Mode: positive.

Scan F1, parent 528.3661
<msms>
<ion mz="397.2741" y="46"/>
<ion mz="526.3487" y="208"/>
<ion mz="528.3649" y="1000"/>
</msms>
Ion formula C30H51NNaO5+; adduct and structure open. Another ion of the same compound would help confirm this. Eluted at 6.2 min.

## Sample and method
Species: Acinonyx jubatus
Acquired on: maXis
Method: C18 UHPLC, maXis Q-TOF, positive mode
Treatment: diet transition phase 3
Extract: 50% methanol
Material: feces
Data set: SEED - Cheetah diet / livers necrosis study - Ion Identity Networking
